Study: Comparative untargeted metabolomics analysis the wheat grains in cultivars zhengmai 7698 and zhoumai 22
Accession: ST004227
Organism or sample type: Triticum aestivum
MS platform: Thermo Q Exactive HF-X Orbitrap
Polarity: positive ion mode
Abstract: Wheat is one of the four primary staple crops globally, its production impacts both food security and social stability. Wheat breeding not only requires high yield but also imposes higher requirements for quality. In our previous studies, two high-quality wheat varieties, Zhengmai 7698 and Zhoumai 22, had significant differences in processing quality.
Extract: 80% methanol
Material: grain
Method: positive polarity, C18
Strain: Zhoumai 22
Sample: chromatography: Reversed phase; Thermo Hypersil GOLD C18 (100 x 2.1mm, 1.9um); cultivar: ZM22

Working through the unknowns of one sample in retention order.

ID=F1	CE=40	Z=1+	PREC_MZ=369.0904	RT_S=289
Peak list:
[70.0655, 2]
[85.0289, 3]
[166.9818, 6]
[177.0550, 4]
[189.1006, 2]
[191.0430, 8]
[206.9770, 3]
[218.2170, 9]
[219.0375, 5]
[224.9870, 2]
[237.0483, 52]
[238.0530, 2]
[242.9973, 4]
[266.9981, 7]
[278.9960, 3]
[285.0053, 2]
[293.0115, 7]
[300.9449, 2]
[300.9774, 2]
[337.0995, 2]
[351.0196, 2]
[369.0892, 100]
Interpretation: Losses from the precursor: C5H8O4 to 237.0483. Fragments with one fitting formula: 85.0289 C4H5O2+.

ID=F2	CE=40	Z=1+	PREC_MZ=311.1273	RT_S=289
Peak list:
[70.0658, 7] = C4H8N+
[84.0450, 6] = C4H6NO+
[84.0814, 4]
[90.0553, 6] = C3H8NO2+
[92.0168, 8] = C2H6NOS+
[100.0760, 8] = C5H10NO+
[110.0275, 22] = C2H8NO2S+
[116.0943, 4]
[134.0271, 24] = C4H8NO2S+ (C7H15NO4 lost)
[136.0758, 7] = C8H10NO+ (C3H13NO5S lost)
[149.0208, 12]
[152.0377, 5] = C4H10NO3S+ (C7H13NO3 lost)
[157.1106, 4]
[163.0540, 6] = C5H11N2O2S+ (C6H12O4 lost)
[180.0889, 10] = C9H12N2O2+•
[181.0641, 100] = C5H13N2O3S+ (C6H10O3 lost)
[182.0824, 5] = C9H12NO3+ (C2H11NO3S lost)
[185.0421, 8]
[203.0520, 6]
[213.0364, 7]
[293.1162, 25] = C11H21N2O5S+ (H2O lost)
[300.9606, 5]
Interpretation: Likely formula C11H22N2O6S ([M+H]+, ion C11H23N2O6S+). Estimated probability 0.89. The spectrum may be mixed.
Chance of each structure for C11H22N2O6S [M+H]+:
CC(C)(CO)C(O)C(=O)NCCC(=O)NCCS(=O)O (in silico) (22%)
not listed (78%)

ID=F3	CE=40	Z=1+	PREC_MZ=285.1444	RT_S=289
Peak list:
[70.0656, 2] = C4H8N+
[72.0814, 3] = C4H10N+
[85.0288, 2] = C4H5O2+
[110.0716, 2]
[124.0392, 10] = C6H6NO2+ (C7H15NO3 lost)
[138.0548, 5] = C7H8NO2+ (C6H13NO3 lost)
[147.0437, 2] = C9H7O2+ (C4H14N2O3 lost)
[149.0713, 3] = C8H9N2O+ (C5H12O4 lost)
[153.0410, 12]
[166.0507, 2] = C8H8NO3+ (C5H13NO2 lost)
[177.0554, 3] = C10H9O3+ (C3H12N2O2 lost)
[195.1143, 2]
[197.0923, 37] = C9H13N2O3+ (C4H8O2 lost)
[198.0955, 2]
[207.0659, 3] = C11H11O4+ (C2H10N2O lost)
[226.1315, 10] = C11H18N2O3+•
[239.1032, 2] = C11H15N2O4+ (C2H6O lost)
[241.0820, 17] = C10H13N2O5+ (C3H8 lost)
[242.0582, 4]
[270.0531, 3]
[270.1212, 9] = C12H18N2O5+•
[285.1452, 100] = precursor
Interpretation: [M+H]+ of C13H20N2O5, probably Palythene, CC=CNC1=C(OC)C(=NCC(=O)O)CC(O)(CO)C1. Estimated probability 0.77.
Chance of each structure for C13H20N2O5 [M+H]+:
Palythene, CC=CNC1=C(OC)C(=NCC(=O)O)CC(O)(CO)C1 (77%)
not listed (23%)

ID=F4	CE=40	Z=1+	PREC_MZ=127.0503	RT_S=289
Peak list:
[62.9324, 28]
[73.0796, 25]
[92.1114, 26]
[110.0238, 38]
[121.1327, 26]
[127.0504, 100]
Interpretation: Likely formula C5H6N2O2 ([M+H]+, ion C5H7N2O2+).

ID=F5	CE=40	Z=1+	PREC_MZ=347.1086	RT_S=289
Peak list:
[85.0288, 12] = C4H5O2+
[97.0289, 12] = C5H5O2+
[98.9757, 26]
[110.9754, 13]
[113.0347, 100] = C4H5N2O2+
[139.0388, 19] = C7H7O3+
[158.9965, 14]
[169.0609, 40] = C7H9N2O3+ (C6H10O6 lost)
[170.9968, 11]
[171.0650, 22] = C8H11O4+ (C5H8N2O5 lost)
[182.0335, 13] = C7H6N2O4+•
[201.0072, 9]
[215.0662, 61] = C8H11N2O5+ (C5H8O4 lost)
[219.0175, 24]
[237.0283, 11] = C10H7NO6+•
[242.0547, 32] = C9H10N2O6+•
[251.0493, 12]
[261.0279, 9]
[263.0597, 23]
[267.0627, 38] = C11H11N2O6+ (C2H8O3 lost)
[279.0384, 14] = C12H9NO7+•
[303.1040, 10]
Interpretation: Likely formula C13H18N2O9 ([M+H]+, ion C13H19N2O9+). Estimated probability 0.78.

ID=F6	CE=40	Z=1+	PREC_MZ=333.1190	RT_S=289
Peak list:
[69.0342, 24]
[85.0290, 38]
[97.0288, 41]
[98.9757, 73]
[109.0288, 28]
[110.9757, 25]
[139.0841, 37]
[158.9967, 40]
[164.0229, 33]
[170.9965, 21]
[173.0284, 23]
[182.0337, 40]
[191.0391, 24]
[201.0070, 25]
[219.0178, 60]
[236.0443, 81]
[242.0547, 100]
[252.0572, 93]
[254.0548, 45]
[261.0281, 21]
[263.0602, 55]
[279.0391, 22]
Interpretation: Tentative composition C14H21O9+. This ion alone may not settle the call. Much of the strong signal is not assigned to this ion. The spectrum may be mixed.

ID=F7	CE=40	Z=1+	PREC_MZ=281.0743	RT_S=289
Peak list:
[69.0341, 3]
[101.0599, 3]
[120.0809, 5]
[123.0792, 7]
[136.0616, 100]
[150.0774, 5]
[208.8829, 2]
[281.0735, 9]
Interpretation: Reads as inorganic or metal-containing ion. A better scan would help confirm this. Estimated probability 0.78.

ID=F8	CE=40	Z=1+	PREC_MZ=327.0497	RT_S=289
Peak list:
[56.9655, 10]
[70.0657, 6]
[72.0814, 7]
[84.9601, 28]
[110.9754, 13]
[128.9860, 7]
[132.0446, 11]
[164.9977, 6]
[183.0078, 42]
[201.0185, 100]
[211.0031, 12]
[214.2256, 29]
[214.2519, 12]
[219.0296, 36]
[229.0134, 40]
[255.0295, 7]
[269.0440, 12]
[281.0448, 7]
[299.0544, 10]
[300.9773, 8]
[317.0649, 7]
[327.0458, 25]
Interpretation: Reads as metal adduct ion. Estimated probability 0.68.

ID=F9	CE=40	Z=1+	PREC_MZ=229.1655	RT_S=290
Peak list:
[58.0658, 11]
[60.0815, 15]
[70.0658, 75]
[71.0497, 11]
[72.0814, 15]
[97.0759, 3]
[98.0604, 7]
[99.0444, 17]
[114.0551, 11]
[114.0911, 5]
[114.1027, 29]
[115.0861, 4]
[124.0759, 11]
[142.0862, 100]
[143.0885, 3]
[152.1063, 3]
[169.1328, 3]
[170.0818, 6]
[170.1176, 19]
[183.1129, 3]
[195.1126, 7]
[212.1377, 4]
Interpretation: Candidate ion formulas, none certain: C10H21N4O2+ (83% of fragment height). Top candidate: [M+H]+ of C10H20N4O2. Under C10H21N4O2+: assigned ions: 170.1176 C9H16NO2+, 142.0862 C7H12NO2+, 124.0759 C7H10NO+, 114.1027 C5H12N3+, 114.0911 C6H12NO+, 114.0551 C5H8NO2+, 99.0444 C5H7O2+, 98.0604 C5H8NO+, 72.0814 C4H10N+, 71.0497 C4H7O+, 70.0658 C4H8N+, 60.0815 C3H10N+, 58.0658 C3H8N+. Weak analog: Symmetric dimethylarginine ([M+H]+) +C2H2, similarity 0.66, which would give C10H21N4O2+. The spectrum may be mixed.

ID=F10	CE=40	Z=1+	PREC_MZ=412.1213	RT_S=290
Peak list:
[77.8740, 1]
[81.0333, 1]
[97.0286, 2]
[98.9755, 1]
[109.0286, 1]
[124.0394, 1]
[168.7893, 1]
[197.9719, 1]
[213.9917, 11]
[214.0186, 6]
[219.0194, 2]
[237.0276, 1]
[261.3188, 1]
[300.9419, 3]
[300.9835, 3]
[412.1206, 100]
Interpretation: Ion formula C16H23NNaO10+; adduct and structure open. This ion alone may not settle the call.

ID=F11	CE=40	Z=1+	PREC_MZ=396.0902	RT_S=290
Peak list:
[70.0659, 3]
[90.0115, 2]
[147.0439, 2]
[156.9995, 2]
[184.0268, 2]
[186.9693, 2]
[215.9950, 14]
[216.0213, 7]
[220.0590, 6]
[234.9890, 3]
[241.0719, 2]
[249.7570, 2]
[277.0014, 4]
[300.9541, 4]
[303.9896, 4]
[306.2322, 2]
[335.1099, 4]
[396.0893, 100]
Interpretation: Ion formula C15H19NNaO10+; adduct and structure open. This ion alone may not settle the call.

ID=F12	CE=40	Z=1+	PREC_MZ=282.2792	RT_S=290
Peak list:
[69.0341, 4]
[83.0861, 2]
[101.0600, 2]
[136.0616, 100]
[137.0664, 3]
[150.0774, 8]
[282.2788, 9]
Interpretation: Tentative composition C18H36NO+. Much of the strong signal is not assigned to this ion. The spectrum may be mixed.

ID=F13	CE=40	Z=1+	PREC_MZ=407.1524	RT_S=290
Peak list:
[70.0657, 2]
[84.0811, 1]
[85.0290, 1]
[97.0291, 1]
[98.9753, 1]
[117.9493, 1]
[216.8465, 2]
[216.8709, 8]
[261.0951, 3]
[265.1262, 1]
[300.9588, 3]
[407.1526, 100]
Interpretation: Losses from the precursor: C6H10O4 to 261.0951. Fragments with one fitting formula: 97.0291 C5H5O2+, 85.0290 C4H5O2+, 84.0811 C5H10N+, 70.0657 C4H8N+.

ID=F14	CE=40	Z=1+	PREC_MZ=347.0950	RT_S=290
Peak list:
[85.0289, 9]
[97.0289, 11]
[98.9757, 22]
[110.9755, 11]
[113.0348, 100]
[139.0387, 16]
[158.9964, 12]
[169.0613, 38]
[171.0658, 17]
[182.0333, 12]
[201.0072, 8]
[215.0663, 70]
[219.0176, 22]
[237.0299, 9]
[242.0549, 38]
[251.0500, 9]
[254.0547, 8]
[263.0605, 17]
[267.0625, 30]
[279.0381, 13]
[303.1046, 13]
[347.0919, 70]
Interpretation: Fragments with one fitting formula: 171.0658 C8H11O4+, 169.0613 C7H9N2O3+, 113.0348 C4H5N2O2+, 97.0289 C5H5O2+, 85.0289 C4H5O2+. The spectrum may be mixed.

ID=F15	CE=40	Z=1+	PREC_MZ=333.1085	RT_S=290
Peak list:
[69.0341, 31] = C4H5O+
[81.0341, 23] = C5H5O+
[85.0289, 36] = C4H5O2+
[97.0288, 38] = C5H5O2+
[98.9757, 78] = H3O4S+
[109.0288, 25] = C6H5O2+
[110.9756, 28] = CH3O4S+
[139.0841, 48] = C5H12N2NaO+ (C6H10O5S lost)
[158.9965, 42] = C2H7O6S+ (C9H15N2Na lost)
[164.0227, 32]
[170.9964, 27] = C3H7O6S+ (C8H15N2Na lost)
[173.0282, 27] = C7H9O3S+ (C4H13N2NaO3 lost)
[182.0336, 45]
[201.0074, 25]
[219.0175, 52]
[236.0440, 72]
[242.0546, 100]
[252.0573, 96]
[254.0549, 42]
[263.0599, 58] = C10H15O6S+ (CH7N2Na lost)
[279.0388, 26]
[317.0708, 22]
Interpretation: Likely formula C11H22N2O6S ([M+Na]+, ion C11H22N2NaO6S+). This ion alone may not settle the call. Estimated probability 0.83. The spectrum may be mixed.

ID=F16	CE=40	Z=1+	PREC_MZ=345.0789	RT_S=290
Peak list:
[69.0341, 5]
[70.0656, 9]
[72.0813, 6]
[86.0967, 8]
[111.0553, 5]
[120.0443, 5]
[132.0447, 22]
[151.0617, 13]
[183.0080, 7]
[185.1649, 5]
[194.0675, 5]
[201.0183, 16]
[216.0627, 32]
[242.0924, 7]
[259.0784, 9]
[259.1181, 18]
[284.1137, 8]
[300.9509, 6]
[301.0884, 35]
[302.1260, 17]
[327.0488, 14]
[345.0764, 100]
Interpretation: Fragments with one fitting formula: 151.0617 C6H7N4O+, 111.0553 C5H7N2O+, 86.0967 C5H12N+, 72.0813 C4H10N+, 70.0656 C4H8N+, 69.0341 C4H5O+. The spectrum may be mixed.

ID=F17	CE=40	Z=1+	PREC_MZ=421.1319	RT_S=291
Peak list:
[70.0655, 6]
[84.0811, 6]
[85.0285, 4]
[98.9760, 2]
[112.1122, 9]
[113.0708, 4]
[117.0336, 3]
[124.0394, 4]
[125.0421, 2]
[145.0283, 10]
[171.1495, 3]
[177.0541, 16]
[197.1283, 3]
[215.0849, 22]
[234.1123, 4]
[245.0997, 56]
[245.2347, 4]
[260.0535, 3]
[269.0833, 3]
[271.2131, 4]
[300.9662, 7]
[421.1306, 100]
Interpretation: Losses from the precursor: C6H8O6 to 245.0997. Fragments with one fitting formula: 124.0394 C6H6NO2+, 113.0708 C5H9N2O+, 112.1122 C7H14N+, 85.0285 C4H5O2+, 84.0811 C5H10N+, 70.0655 C4H8N+.

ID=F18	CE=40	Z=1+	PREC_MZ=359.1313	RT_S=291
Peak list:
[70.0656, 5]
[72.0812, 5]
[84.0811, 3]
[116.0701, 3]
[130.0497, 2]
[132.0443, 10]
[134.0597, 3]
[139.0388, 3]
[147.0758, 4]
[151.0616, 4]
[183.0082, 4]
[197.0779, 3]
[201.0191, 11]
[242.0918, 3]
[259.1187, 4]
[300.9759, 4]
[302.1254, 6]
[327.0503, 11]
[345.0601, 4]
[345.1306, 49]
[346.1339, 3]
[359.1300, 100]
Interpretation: Fragments with one fitting formula: 151.0616 C6H7N4O+, 84.0811 C5H10N+, 72.0812 C4H10N+, 70.0656 C4H8N+. The spectrum may be mixed.

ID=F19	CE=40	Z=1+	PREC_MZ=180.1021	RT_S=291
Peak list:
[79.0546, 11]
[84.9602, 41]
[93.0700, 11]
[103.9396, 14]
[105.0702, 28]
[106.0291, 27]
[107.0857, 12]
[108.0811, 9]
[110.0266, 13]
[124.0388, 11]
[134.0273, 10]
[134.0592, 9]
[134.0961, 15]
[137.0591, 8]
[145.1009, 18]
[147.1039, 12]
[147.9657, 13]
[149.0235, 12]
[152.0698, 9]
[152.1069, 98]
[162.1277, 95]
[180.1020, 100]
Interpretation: Tentatively fusaric acid, CCCCc1ccc(C(=O)O)nc1 (C10H13NO2, [M+H]+). The spectrum may be mixed.

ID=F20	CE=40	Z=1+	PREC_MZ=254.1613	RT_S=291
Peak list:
[55.0547, 3]
[70.0656, 14] = C4H8N+ (C7H12N4O2 lost)
[72.0813, 4] = C4H10N+ (C7H10N4O2 lost)
[84.0813, 4]
[90.9768, 5]
[91.0750, 2]
[98.0597, 8] = C5H8NO+ (C6H12N4O lost)
[120.0805, 3]
[121.0837, 4]
[122.0964, 4] = C8H12N+ (C3H8N4O2 lost)
[125.0703, 9]
[151.0382, 3]
[167.1181, 22] = C9H15N2O+ (C2H5N3O lost)
[194.1288, 9] = C10H16N3O+ (CH4N2O lost)
[195.0659, 9]
[195.1129, 100] = C10H15N2O2+ (CH5N3 lost)
[196.1158, 4]
[236.0656, 10]
[236.0892, 5]
[237.2206, 3]
[240.9390, 5]
[254.1605, 98] = precursor
Interpretation: Tentatively Verpacamide A, NC(N)=NCCCC1NC(=O)C2CCCN2C1=O or a related isomer (C11H19N5O2, [M+H]+). Likely class: Carboxylic acids and derivatives. Estimated probability 0.56.
Chance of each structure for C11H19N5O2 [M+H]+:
Verpacamide A, NC(N)=NCCCC1NC(=O)C2CCCN2C1=O (56%)
not listed (44%)

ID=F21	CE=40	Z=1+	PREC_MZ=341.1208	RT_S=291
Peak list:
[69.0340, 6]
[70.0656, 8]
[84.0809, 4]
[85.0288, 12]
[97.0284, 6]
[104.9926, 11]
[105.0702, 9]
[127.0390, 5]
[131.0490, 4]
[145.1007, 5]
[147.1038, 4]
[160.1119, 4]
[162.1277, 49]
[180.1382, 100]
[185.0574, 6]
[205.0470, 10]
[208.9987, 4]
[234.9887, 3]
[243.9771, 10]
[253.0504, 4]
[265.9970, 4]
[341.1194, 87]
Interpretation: Fragments with one fitting formula: 162.1277 C11H16N+, 127.0390 C6H7O3+, 105.0702 C8H9+, 97.0284 C5H5O2+, 85.0288 C4H5O2+, 70.0656 C4H8N+, 69.0340 C4H5O+. The spectrum may be mixed.

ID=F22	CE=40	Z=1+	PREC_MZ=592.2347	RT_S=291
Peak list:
[69.0340, 9] = C4H5O+
[73.0290, 4] = C3H5O2+
[73.0639, 4]
[81.0339, 5] = C5H5O+
[85.0289, 10] = C4H5O2+
[86.0604, 27] = C4H8NO+
[87.0443, 23] = C4H7O2+
[97.0288, 6] = C5H5O2+
[108.0445, 4] = C6H6NO+
[109.0286, 7] = C6H5O2+
[111.0553, 11] = C5H7N2O+
[124.0393, 4] = C6H6NO2+
[127.0387, 11] = C6H7O3+
[128.0818, 13] = C5H10N3O+
[146.0919, 20] = C5H12N3O2+
[215.0218, 16]
[215.0482, 15]
[272.1234, 4]
[290.1342, 15]
[300.9626, 10]
[452.1878, 8] = C17H30N3O11+ (C7H8O3 lost)
[592.2349, 100] = precursor
Interpretation: Likely formula C24H37N3O14 ([M+H]+, ion C24H38N3O14+). Estimated probability 0.89.
